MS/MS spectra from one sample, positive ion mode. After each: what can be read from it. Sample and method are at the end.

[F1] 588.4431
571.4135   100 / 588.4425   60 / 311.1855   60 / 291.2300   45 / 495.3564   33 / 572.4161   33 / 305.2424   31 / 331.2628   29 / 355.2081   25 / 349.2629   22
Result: Ranked ion formulas (unconfirmed): C34H58N3O5+ 0.14. Neutral losses: NH3 to 571.4135. Observed at 1725 s.

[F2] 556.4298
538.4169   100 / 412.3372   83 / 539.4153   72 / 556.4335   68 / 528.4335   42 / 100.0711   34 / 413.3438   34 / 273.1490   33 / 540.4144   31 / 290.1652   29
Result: Neutral losses: H2O to 538.4169, CO to 528.4335. Observed at 1726 s.

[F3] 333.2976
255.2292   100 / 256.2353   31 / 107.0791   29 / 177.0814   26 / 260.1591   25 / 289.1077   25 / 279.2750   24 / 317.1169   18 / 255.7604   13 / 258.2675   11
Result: By mass alone: 107.0791 C3H11N2O2+. Observed at 1735 s.

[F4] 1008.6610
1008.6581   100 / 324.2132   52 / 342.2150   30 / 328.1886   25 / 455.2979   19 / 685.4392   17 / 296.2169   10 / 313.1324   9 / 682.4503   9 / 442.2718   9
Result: Likely formula C51H89N7O13 ([M+H]+, ion C51H90N7O13+). (p = 0.71). Observed at 1736 s.
Ranked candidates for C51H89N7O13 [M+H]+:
- 0.22 Surfactin A, CC(C)CCCCCCCC1CC(=O)NC(CCC(=O)O)C(=O)NC(CC(C)C)C(=O)NC(CC(C)C)C(=O)NC(C(C)C)C(=O)NC(CC(=O)O)C(=O)NC(CC(C)C)C(=O)NC(CC(C)C)C(=O)O1
- 0.15 Gageostatin C, CCC(C)CC(C)CCCC=CC(=O)NC(CCC(=O)O)C(=O)NC(CC(C)C)C(=O)NC(CC(C)C)C(=O)NC(C(=O)NC(CC(=O)O)C(=O)NC(CC(C)C)C(=O)NC(CC(C)C)C(=O)O)C(C)C
- 0.05 CCC(C)CCCCCCC1CC(=O)NC(CCC(=O)O)C(=O)NC(CC(C)C)C(=O)NC(CC(C)C)C(=O)NC(C(C)C)C(=O)NC(CC(=O)O)C(=O)NC(CC(C)C)C(=O)NC(CC(C)C)C(=O)O1
- 0.58 other

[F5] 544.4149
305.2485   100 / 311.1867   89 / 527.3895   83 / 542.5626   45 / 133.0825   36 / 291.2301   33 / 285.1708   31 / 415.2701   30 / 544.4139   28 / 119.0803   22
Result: Best ion formula, uncertain: C30H58NO7+. Observed at 1749 s.

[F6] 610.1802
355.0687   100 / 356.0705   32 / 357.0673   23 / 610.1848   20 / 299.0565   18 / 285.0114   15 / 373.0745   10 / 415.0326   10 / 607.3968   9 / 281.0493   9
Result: Reads as siloxane background ion. (p = 0.95). Observed at 1755 s.

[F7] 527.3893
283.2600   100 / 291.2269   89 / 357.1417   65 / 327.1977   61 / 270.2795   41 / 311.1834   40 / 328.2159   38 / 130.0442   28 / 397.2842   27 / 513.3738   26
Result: Best ion formula, uncertain: C30H55O7+. This ion alone may not settle the call. Observed at 1762 s.

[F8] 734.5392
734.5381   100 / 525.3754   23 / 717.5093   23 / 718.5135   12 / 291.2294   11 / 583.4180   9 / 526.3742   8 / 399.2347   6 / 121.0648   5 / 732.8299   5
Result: Ranked ion formulas (unconfirmed): C46H72NO6+ 0.15. Neutral losses: NH3 to 717.5093. Observed at 1771 s.

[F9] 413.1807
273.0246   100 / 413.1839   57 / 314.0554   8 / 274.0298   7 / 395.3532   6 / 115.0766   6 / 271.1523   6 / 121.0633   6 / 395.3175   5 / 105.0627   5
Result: Likely formula C22H31O4P ([M+Na]+, ion C22H31NaO4P+). This ion alone may not settle the call. (p = 0.89). Observed at 1774 s.
Peak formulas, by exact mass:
- 273.0246: C12H11NaO4P+
- 413.1839: C22H31NaO4P+ precursor

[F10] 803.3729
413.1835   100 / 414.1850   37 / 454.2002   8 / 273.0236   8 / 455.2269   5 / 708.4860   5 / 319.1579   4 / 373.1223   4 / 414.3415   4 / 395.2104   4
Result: Likely formula C22H31O4P ([2M+Na]+, ion C44H62NaO8P2+). This ion alone may not settle the call. (p = 0.74). Observed at 1781 s.

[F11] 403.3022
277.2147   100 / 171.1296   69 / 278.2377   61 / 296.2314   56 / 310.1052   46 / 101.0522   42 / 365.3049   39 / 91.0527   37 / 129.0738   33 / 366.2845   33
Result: No confident match or formula. Observed at 1783 s.

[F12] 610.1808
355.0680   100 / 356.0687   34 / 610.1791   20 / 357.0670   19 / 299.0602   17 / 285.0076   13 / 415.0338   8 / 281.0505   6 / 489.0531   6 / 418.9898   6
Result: Reads as siloxane background ion. (p = 0.95). Observed at 1788 s.

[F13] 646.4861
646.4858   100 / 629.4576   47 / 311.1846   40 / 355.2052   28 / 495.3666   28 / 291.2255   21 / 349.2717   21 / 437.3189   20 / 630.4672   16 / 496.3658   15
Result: Best ion formula, uncertain: C35H68NO9+. (p = 0.63). Observed at 1788 s.
Peak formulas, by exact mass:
- 311.1846: C17H27O5+
- 349.2717: C22H37O3+
- 629.4576: C35H65O9+
- 646.4858: C35H68NO9+ precursor

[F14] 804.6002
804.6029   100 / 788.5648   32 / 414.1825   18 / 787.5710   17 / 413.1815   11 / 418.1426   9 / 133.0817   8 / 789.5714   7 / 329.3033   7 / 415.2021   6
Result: Best ion formula, uncertain: C40H86NO14+. This scan alone may not settle the call. (p = 0.71). Observed at 1789 s.
Peak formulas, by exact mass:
- 329.3033: C20H41O3+
- 787.5710: C40H83O14+
- 788.5648: C39H82NO14+
- 804.6029: C40H86NO14+ precursor

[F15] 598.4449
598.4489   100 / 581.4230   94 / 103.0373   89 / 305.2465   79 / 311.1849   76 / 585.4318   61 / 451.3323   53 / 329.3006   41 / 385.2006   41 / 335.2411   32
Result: Ranked ion formulas (unconfirmed): C37H60NO5+ 0.42. By mass alone: 103.0373 C4H7O3+. Observed at 1795 s.

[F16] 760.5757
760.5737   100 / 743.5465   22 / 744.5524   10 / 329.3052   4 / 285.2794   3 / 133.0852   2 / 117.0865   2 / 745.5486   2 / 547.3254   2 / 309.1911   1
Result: Tentatively CCCCCCCCCCCCCCOCCOCCOCCOCCOCCOCCOCCOCCOCCOCCOCCOCCO or a related isomer (C38H78O13, [M+NH4]+). (p = 0.51). Observed at 1797 s.
Peak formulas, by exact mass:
- 133.0852: C6H13O3+
- 285.2794: C18H37O2+
- 309.1911: C14H29O7+
- 329.3052: C20H41O3+
- 547.3254: C24H51O13+
- 743.5465: C38H79O13+
- 760.5737: C38H82NO13+ precursor
Ranked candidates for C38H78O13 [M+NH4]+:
- 0.51 CCCCCCCCCCCCCCOCCOCCOCCOCCOCCOCCOCCOCCOCCOCCOCCOCCO
- 0.49 other

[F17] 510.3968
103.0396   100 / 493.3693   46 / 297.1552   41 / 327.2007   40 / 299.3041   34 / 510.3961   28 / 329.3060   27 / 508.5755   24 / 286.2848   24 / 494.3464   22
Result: Neutral losses: NH3 to 493.3693. Observed at 1801 s.

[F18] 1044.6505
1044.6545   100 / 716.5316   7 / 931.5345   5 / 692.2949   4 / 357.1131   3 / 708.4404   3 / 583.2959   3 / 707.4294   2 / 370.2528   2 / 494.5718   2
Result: [M+Na]+ of C52H91N7O13; probably Surfactin B, CC(C)CCCCCCCCC1CC(=O)NC(CCC(=O)O)C(=O)NC(CC(C)C)C(=O)NC(CC(C)C)C(=O)NC(C(C)C)C(=O)NC(CC(=O)O)C(=O)NC(CC(C)C)C(=O)NC(CC(C)C)C(=O)O1 or a near isomer. This scan alone may not settle the call. (p = 0.71). Observed at 1805 s.
Peak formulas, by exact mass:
- 931.5345: C45H76N6NaO13+
- 1044.6545: C52H91N7NaO13+ precursor
Ranked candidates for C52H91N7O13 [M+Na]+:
- 0.11 Surfactin B, CC(C)CCCCCCCCC1CC(=O)NC(CCC(=O)O)C(=O)NC(CC(C)C)C(=O)NC(CC(C)C)C(=O)NC(C(C)C)C(=O)NC(CC(=O)O)C(=O)NC(CC(C)C)C(=O)NC(CC(C)C)C(=O)O1
- 0.89 other

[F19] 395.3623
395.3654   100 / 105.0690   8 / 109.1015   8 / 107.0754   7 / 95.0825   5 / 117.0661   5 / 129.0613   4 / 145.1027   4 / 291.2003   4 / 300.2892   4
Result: By mass alone: 109.1015 C8H13+. Observed at 1810 s.

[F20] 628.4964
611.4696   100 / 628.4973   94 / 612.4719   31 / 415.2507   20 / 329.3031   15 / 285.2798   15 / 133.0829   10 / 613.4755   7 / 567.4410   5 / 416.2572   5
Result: Tentatively CCCCCCCCCCCCCCOCCOCCOCCOCCOCCOCCOCCOCCOCCO or a related isomer (C32H66O10, [M+NH4]+). Class: Organooxygen compounds. (p = 0.53). Observed at 1815 s.
Peak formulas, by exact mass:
- 285.2798: C18H37O2+
- 329.3031: C20H41O3+
- 415.2507: C18H39O10+
- 567.4410: C30H63O9+
- 611.4696: C32H67O10+
- 628.4973: C32H70NO10+ precursor
Ranked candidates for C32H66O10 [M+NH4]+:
- 0.53 CCCCCCCCCCCCCCOCCOCCOCCOCCOCCOCCOCCOCCOCCO
- 0.47 other

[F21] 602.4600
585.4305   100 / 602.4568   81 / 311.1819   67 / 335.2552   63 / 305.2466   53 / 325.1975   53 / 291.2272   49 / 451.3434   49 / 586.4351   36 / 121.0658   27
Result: Neutral losses: NH3 to 585.4305. Observed at 1816 s.

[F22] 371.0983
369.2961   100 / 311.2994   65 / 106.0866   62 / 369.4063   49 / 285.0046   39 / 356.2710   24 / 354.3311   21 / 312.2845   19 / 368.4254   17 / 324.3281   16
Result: By mass alone: 106.0866 C4H12NO2+. Observed at 1817 s.

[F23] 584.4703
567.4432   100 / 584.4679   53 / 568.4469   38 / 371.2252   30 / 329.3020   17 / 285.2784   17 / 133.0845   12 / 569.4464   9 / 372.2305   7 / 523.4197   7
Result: Tentatively CCCCCCCCCCCCCCOCCOCCOCCOCCOCCOCCOCCOCCO or a related isomer (C30H62O9, [M+NH4]+). (p = 0.56). Observed at 1821 s.
Peak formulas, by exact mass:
- 133.0845: C6H13O3+
- 285.2784: C18H37O2+
- 371.2252: C16H35O9+
- 523.4197: C28H59O8+
- 567.4432: C30H63O9+
- 584.4679: C30H66NO9+ precursor
Ranked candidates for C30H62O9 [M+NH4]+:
- 0.56 CCCCCCCCCCCCCCOCCOCCOCCOCCOCCOCCOCCOCCO
- 0.44 other

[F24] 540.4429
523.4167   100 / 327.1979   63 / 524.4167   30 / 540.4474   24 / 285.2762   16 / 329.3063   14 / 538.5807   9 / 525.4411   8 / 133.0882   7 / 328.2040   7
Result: Best ion formula, uncertain: C28H62NO8+. (p = 0.78). Observed at 1825 s.
Peak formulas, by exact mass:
- 285.2762: C18H37O2+
- 327.1979: C14H31O8+
- 523.4167: C28H59O8+
- 524.4167: C27H58NO8+
- 540.4474: C28H62NO8+ precursor

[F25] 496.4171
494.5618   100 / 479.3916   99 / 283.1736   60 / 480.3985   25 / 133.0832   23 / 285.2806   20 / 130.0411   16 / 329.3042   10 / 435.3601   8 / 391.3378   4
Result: Likely formula C26H54O7 ([M+NH4]+, ion C26H58NO7+). Observed at 1830 s.

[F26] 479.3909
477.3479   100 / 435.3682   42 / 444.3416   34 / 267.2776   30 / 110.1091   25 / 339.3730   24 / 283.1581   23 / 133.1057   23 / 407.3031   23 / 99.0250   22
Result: Best ion formula, uncertain: C26H55O7+. This ion alone may not settle the call. Some main peaks are unassigned, so the spectrum may be mixed. Observed at 1833 s.

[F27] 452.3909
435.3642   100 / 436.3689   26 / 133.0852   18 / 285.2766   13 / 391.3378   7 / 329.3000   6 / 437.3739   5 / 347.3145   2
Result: Tentatively CCCCCCCCCCCCCCOCCOCCOCCOCCOCCO or a related isomer (C24H50O6, [M+NH4]+). (p = 0.63). Observed at 1834 s.
Peak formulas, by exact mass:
- 391.3378: C22H47O5+
- 435.3642: C24H51O6+
Ranked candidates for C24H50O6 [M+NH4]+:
- 0.63 CCCCCCCCCCCCCCOCCOCCOCCOCCOCCO
- 0.37 other

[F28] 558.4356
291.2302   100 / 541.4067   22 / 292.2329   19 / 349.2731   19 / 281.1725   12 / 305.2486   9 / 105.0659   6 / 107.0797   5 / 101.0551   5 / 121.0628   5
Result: Neutral losses: NH3 to 541.4067. By mass alone: 107.0797 C3H11N2O2+. Observed at 1837 s.

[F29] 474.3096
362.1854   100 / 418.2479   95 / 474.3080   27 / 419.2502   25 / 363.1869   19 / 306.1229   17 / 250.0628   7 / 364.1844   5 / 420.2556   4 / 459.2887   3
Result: Best ion formula, uncertain: C28H45NO3P+. (p = 0.53). Observed at 1851 s.
Peak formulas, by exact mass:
- 306.1229: C16H21NO3P+
- 362.1854: C20H29NO3P+
- 418.2479: C24H37NO3P+
- 474.3080: C28H45NO3P+ precursor
Ranked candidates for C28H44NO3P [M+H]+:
- 0.13 CC(C)(C)c1ccc(OP(N)(=O)Oc2ccc(C(C)(C)C)cc2C(C)(C)C)c(C(C)(C)C)c1 (in silico)
- 0.87 other

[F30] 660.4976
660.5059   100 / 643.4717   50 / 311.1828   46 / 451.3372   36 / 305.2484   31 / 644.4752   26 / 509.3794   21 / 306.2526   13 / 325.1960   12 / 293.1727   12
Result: Best ion formula, uncertain: C36H70NO9+. (p = 0.59). Observed at 1852 s.
Peak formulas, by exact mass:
- 293.1727: C17H25O4+
- 305.2484: C20H33O2+
- 311.1828: C17H27O5+
- 643.4717: C36H67O9+
- 644.4752: C35H66NO9+
- 660.5059: C36H70NO9+ precursor

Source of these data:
Source: Bacillus velezensis
Instrument: micrOTOF-Q II
Preparation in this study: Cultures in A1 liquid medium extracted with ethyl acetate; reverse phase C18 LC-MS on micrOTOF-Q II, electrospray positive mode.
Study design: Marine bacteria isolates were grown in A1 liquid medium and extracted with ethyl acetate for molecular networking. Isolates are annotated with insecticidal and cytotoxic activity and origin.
Material: bacterial culture extract
Medium: A1 liquid medium
Extract: ethyl acetate
Method: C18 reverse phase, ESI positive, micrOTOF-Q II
Insecticidal activity class: C
Study: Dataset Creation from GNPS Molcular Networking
Tags: Marine, Bacteria
